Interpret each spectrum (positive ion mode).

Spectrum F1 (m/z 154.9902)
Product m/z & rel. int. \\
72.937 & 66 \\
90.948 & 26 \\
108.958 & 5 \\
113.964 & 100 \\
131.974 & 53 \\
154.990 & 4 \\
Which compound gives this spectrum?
Likely inorganic or metal-containing ion. RT 411 s.

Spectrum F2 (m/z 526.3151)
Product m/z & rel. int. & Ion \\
57.070 & 18 & C4H9+ \\
86.097 & 20 & C5H12N+ \\
88.039 & 69 & C3H6NO2+ \\
104.107 & 95 & C5H14NO+ \\
105.110 & 25 &  \\
106.050 & 40 & C3H8NO3+ \\
155.011 & 39 & C3H8O5P+ \\
184.074 & 100 & C5H15NO4P+ \\
185.077 & 27 &  \\
341.305 & 92 & C21H41O3+ loss of C3H8NO6P \\
Annotation?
A weak lead: LPS 18:0, C24H48NO9P, [M+H]+. RT 412 s.

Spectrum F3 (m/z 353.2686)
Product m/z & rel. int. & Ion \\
67.055 & 62 & C5H7+ \\
81.070 & 91 & C6H9+ \\
93.070 & 41 & C7H9+ \\
95.085 & 79 & C7H11+ \\
107.085 & 39 & C8H11+ \\
109.101 & 53 & C8H13+ \\
121.101 & 44 & C9H13+ \\
123.117 & 34 & C9H15+ \\
135.117 & 41 & C10H15+ \\
261.221 & 100 & C18H29O+ loss of C3H8O3 \\
Identity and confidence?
A weak lead: MG 18:3, C21H36O4, [M+H]+. RT 413 s.

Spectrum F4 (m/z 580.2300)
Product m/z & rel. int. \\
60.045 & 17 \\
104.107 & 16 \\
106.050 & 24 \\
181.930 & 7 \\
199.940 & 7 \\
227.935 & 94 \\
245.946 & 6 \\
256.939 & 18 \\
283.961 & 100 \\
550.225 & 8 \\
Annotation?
Small ions: 106.050 C3H8NO3+, 104.107 C5H14NO+, 60.045 C2H6NO+. RT 413 s.

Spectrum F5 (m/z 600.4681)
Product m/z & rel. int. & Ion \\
87.044 & 5 & C4H7O2+ \\
89.060 & 100 & C4H9O2+ \\
104.107 & 7 &  \\
133.086 & 51 & C6H13O3+ \\
177.112 & 15 & C8H17O4+ \\
184.074 & 12 & C9H12O4+• \\
415.255 & 7 & C18H39O10+ loss of C12H27N \\
Best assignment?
[M+NH4]+ of C30H62O10; probably Polidocanol, CCCCCCCCCCCCOCCOCCOCCOCCOCCOCCOCCOCCOCCO or a near isomer. Class: Organooxygen compounds. RT 415 s.
Ranked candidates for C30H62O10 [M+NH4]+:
- Polidocanol, CCCCCCCCCCCCOCCOCCOCCOCCOCCOCCOCCOCCOCCO: 85%
- other: 15%

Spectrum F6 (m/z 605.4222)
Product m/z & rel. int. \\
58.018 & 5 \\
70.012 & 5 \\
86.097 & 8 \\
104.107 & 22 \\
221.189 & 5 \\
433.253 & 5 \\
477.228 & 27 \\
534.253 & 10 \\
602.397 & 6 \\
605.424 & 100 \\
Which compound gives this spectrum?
Best ion formula, uncertain: C35H58N4NaOS+. This scan alone may not settle the call. RT 415 s.

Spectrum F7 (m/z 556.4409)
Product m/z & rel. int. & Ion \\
87.044 & 5 & C4H7O2+ \\
89.060 & 100 & C4H9O2+ \\
104.107 & 7 &  \\
133.086 & 57 & C6H13O3+ \\
177.112 & 14 & C8H17O4+ \\
217.086 & 15 &  \\
247.096 & 6 &  \\
293.102 & 15 &  \\
371.228 & 15 & C16H35O9+ loss of C12H27N \\
Identity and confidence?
[M+NH4]+ of C28H58O9; probably Octaethylene glycol monododecyl ether, CCCCCCCCCCCCOCCOCCOCCOCCOCCOCCOCCOCCO or a near isomer. Class: Organooxygen compounds. RT 416 s.
Ranked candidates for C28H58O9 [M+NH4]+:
- Octaethylene glycol monododecyl ether, CCCCCCCCCCCCOCCOCCOCCOCCOCCOCCOCCOCCO: 72%
- other: 28%

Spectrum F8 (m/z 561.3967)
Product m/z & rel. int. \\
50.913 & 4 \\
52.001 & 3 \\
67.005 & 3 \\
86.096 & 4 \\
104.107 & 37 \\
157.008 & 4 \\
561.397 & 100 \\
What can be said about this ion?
Composition C28H58NaO9+; not identified further. Another ion of the same compound would help confirm this. RT 416 s.

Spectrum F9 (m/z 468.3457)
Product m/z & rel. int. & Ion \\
62.060 & 34 & C2H8NO+ \\
75.044 & 18 & C3H7O2+ \\
89.060 & 100 &  \\
133.086 & 53 &  \\
155.011 & 10 & C3H8O5P+ \\
177.112 & 15 &  \\
283.175 & 39 &  \\
294.316 & 10 & C20H40N+ loss of C3H11O6P \\
295.318 & 42 &  \\
313.329 & 19 &  \\
What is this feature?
A weak lead: LPE O-18:0, C23H50NO6P, [M+H]+. RT 417 s.

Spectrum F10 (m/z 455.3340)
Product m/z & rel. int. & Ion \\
57.070 & 2 & C4H9+ \\
68.037 & 2 &  \\
115.037 & 37 & C3H8NaO3+ \\
292.773 & 2 &  \\
293.272 & 2 &  \\
383.099 & 2 &  \\
455.334 & 100 & precursor \\
What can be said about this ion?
Best ion formula, uncertain: C24H48NaO6+. RT 418 s.

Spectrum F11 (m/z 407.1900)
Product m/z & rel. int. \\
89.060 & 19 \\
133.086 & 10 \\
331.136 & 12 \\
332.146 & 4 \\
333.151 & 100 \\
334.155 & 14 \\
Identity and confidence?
Small ions: 133.086 C6H13O3+, 89.060 C4H9O2+. RT 419 s.

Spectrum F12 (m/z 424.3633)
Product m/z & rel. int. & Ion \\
89.060 & 100 &  \\
133.086 & 49 &  \\
177.112 & 6 &  \\
239.149 & 53 & C10H23O6+ loss of C12H27N \\
300.767 & 4 &  \\
What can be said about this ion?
[M+NH4]+ of C22H46O6; probably Laureth-5, CCCCCCCCCCCCOCCOCCOCCOCCOCCO or a near isomer. Class: Organooxygen compounds. RT 419 s.
Ranked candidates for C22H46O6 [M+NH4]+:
- Laureth-5, CCCCCCCCCCCCOCCOCCOCCOCCOCCO: 49%
- CCCCCCCCCCC(C)OCCOCCOCCOCCOCCO: 17%
- CCCCCCCCCC(CC)OCCOCCOCCOCCOCCO: 9%
- CCCCCCCC(CCCC)OCCOCCOCCOCCOCCO: 4%
- other: 21%

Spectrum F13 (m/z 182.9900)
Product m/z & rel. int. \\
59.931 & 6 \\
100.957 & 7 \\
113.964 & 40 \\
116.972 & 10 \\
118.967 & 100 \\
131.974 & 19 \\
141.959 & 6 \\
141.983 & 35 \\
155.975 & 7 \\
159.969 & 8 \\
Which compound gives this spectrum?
Likely inorganic or metal-containing ion. RT 420 s.

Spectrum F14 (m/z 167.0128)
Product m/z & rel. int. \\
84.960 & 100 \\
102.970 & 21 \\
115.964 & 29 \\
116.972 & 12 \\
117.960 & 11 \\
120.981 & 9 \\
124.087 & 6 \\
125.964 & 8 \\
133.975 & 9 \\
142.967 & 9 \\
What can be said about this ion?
Likely inorganic or metal-containing ion. RT 421 s.

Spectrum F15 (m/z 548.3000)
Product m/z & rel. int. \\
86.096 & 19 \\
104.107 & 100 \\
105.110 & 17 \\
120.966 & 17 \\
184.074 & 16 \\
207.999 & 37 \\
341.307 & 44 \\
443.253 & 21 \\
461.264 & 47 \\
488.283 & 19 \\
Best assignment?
Small ions: 104.107 C5H14NO+, 86.096 C5H12N+. RT 422 s.

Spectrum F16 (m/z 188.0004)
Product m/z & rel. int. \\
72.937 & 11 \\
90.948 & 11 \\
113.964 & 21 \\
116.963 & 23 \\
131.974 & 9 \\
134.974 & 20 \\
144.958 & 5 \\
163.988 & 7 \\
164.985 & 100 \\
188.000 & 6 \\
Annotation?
Likely inorganic or metal-containing ion. RT 422 s.

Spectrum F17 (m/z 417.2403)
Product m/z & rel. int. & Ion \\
67.055 & 9 & C5H7+ \\
81.070 & 51 & C6H9+ \\
95.086 & 34 & C7H11+ \\
98.984 & 36 & H4O4P+ \\
109.101 & 34 & C8H13+ \\
123.044 & 28 & C7H7O2+ \\
123.117 & 12 & C9H15+ \\
155.011 & 100 & C3H8O5P+ \\
263.238 & 45 & C18H31O+ loss of C3H7O5P \\
315.182 & 27 &  \\
Identity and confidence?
Best ion formula, uncertain: C21H38O6P+. RT 422 s.
Ranked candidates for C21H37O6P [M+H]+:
- CPA(18:2(9Z,12Z)/0:0), CCCCCC=CCC=CCCCCCCCC(=O)OCC1COP(=O)(O)O1: 43%
- other: 57%

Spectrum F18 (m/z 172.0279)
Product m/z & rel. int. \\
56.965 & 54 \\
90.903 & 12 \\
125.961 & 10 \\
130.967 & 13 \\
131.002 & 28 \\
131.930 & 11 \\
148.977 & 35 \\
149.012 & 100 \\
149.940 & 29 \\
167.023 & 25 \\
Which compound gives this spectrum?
Probably not a sample metabolite as such: calcium adduct ion, CaC6H9N2Na+. RT 423 s.

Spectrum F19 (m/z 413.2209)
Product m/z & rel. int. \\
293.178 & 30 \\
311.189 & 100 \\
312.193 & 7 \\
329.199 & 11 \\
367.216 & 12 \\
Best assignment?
Formula candidates: C19H33N4O4S+ (score 0.13, explains 82%). Precursor loses CH2O2 to 367.216. RT 424 s.

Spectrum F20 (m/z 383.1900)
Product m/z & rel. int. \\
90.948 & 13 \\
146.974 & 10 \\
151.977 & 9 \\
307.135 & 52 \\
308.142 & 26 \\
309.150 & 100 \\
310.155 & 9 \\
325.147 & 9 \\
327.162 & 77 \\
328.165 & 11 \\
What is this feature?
Probably not a sample metabolite as such: iron adduct ion, FeC14H37N3O3S+. RT 424 s.

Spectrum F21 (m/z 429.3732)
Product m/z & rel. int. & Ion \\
57.070 & 4 & C4H9+ \\
60.081 & 12 &  \\
85.029 & 100 & C4H5O2+ \\
86.032 & 6 &  \\
165.091 & 57 & C10H13O2+ \\
205.123 & 10 & C13H17O2+ \\
429.377 & 17 & precursor \\
Best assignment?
Composition C29H49O2+; not identified further. This scan alone may not settle the call. RT 427 s.

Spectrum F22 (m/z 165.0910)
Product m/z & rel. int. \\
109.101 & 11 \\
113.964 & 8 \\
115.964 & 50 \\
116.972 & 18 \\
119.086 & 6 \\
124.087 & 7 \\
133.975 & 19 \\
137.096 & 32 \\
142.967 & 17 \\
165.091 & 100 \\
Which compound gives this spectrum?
Precursor loses CO to 137.096, CH2O2 to 119.086. Small ions: 137.096 C9H13O+, 124.087 C6H10N3+, 119.086 C9H11+, 109.101 C8H13+. RT 427 s.

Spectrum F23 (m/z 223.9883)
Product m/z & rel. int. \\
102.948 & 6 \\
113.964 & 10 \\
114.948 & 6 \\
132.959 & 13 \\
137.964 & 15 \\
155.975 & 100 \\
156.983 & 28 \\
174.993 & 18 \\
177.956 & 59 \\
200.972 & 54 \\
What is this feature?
Likely inorganic or metal-containing ion. RT 427 s.

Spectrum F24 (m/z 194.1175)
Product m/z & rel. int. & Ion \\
58.066 & 20 & C3H8N+ loss of C8H8O2 \\
111.969 & 16 &  \\
112.967 & 11 &  \\
129.979 & 8 &  \\
130.966 & 5 &  \\
130.977 & 5 &  \\
131.001 & 4 &  \\
135.044 & 62 & C8H7O2+ loss of C3H9N \\
148.977 & 12 &  \\
194.118 & 100 & precursor \\
Annotation?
Likely formula C11H16NO2 ([M]+, ion C11H16NO2+). RT 428 s.
Ranked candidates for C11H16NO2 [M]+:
- (4-carboxyphenyl)methyl-trimethylazanium, C[N+](C)(C)Cc1ccc(C(=O)O)cc1: 51%
- other: 49%

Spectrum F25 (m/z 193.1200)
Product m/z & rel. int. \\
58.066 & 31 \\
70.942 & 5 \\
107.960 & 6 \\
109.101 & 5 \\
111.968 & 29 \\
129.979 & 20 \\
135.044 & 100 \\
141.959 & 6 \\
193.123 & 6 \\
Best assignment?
Small ions: 109.101 C8H13+, 58.066 C3H8N+. RT 429 s.

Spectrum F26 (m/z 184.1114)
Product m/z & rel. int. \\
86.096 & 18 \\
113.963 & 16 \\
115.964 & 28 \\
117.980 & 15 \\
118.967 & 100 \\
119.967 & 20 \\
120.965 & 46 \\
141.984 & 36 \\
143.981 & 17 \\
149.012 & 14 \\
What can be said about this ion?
Likely inorganic or metal-containing ion. RT 430 s.

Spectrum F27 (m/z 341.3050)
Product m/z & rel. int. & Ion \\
57.070 & 41 & C4H9+ \\
60.045 & 25 &  \\
69.070 & 19 & C5H9+ \\
71.086 & 29 & C5H11+ \\
81.070 & 21 & C6H9+ \\
83.086 & 20 & C6H11+ \\
85.101 & 18 & C6H13+ \\
95.085 & 26 & C7H11+ \\
97.101 & 20 & C7H13+ \\
341.305 & 100 & precursor \\
Annotation?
Probably MG 18:0, C21H42O4, as [M+H-H2O]+. RT 430 s.

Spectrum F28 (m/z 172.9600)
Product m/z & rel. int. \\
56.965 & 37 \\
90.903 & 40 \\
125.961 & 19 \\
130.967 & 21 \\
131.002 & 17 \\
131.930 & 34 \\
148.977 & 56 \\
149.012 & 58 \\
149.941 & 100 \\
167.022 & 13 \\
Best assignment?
Likely inorganic or metal-containing ion. RT 430 s.

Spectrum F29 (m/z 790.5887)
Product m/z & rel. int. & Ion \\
87.044 & 6 & C4H7O2+ \\
89.060 & 100 & C4H9O2+ \\
131.070 & 4 & C6H11O3+ \\
133.086 & 63 & C6H13O3+ \\
177.112 & 14 & C8H17O4+ \\
184.073 & 4 &  \\
284.166 & 4 & C18H22NO2+ \\
533.990 & 5 &  \\
751.136 & 5 &  \\
786.935 & 4 &  \\
Identity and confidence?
Best ion formula, uncertain: C39H84NO14+. RT 432 s.
Ranked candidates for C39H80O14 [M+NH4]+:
- CCCCCCCCCCCCCOCCOCCOCCOCCOCCOCCOCCOCCOCCOCCOCCOCCOCCO: 47%
- other: 53%

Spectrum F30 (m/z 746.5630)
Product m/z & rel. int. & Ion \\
87.044 & 11 & C4H7O2+ \\
89.060 & 100 & C4H9O2+ \\
133.086 & 57 & C6H13O3+ \\
177.112 & 13 & C8H17O4+ \\
184.074 & 12 & C9H12O4+• \\
Best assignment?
Best ion formula, uncertain: C37H80NO13+. Class: Organooxygen compounds. RT 432 s.
Ranked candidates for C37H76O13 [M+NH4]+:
- CCCCCCCCCCCCCOCCOCCOCCOCCOCCOCCOCCOCCOCCOCCOCCOCCO: 16%
- CCCCCCCCCCCC(C)OCCOCCOCCOCCOCCOCCOCCOCCOCCOCCOCCOCCO (in silico): 6%
- other: 78%

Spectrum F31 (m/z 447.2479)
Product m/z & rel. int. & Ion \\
57.070 & 6 & C4H9+ \\
81.070 & 5 & C6H9+ \\
83.086 & 5 & C6H11+ \\
112.934 & 5 &  \\
114.968 & 6 &  \\
134.982 & 49 & CH5NaO4P+ \\
313.273 & 29 & C19H37O3+ loss of CH4NaO4P \\
328.116 & 6 &  \\
393.336 & 5 &  \\
447.248 & 100 & precursor \\
What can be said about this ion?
Tentatively CCCCCCCCCCCCCCCC(=O)OCC(O)COP(=O)(O)OC or a related isomer (C20H41O7P, [M+Na]+). This scan alone may not settle the call. RT 433 s.
Ranked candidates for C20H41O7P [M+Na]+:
- CCCCCCCCCCCCCCCC(=O)OCC(O)COP(=O)(O)OC: 55%
- other: 45%

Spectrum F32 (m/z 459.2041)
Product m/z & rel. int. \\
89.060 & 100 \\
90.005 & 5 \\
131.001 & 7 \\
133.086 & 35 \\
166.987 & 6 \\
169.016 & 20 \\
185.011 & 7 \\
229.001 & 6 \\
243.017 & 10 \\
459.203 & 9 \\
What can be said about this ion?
Formula candidates: C24H32N2O5P+ (score 0.19, explains 88%). Small ions: 133.086 C6H13O3+, 89.060 C4H9O2+. RT 435 s.

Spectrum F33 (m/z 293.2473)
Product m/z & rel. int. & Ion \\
67.055 & 62 & C5H7+ \\
81.070 & 100 & C6H9+ \\
93.070 & 13 & C7H9+ \\
95.086 & 96 & C7H11+ loss of C12H22O2 \\
107.086 & 14 & C8H11+ loss of C11H22O2 \\
109.101 & 44 & C8H13+ loss of C11H20O2 \\
121.102 & 14 & C9H13+ loss of C10H20O2 \\
123.117 & 27 & C9H15+ loss of C10H18O2 \\
135.117 & 13 & C10H15+ loss of C9H18O2 \\
137.133 & 15 & C10H17+ loss of C9H16O2 \\
What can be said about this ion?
A weak lead: FA 18:3 methyl ester, C19H32O2, [M+H]+. RT 435 s.

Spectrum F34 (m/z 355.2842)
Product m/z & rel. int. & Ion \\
67.055 & 54 & C5H7+ \\
69.070 & 55 & C5H9+ \\
81.070 & 100 & C6H9+ \\
83.086 & 53 & C6H11+ \\
95.086 & 96 & C7H11+ \\
97.101 & 42 & C7H13+ \\
109.101 & 63 & C8H13+ \\
121.101 & 46 & C9H13+ \\
245.226 & 55 & C18H29+ loss of C3H10O4 \\
263.237 & 59 & C18H31O+ loss of C3H8O3 \\
Annotation?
Likely formula C21H38O4 ([M+H]+, ion C21H39O4+). RT 436 s.

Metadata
Source: Mus musculus
Acquired on: Q Exactive
This injection: method: reverse phase C18, positive ESI, Q Exactive; material: ileum; extract: methanol-water (1:1)
Study: ABX 3D Mouse Plates 1-16
Tags: 3DMouse
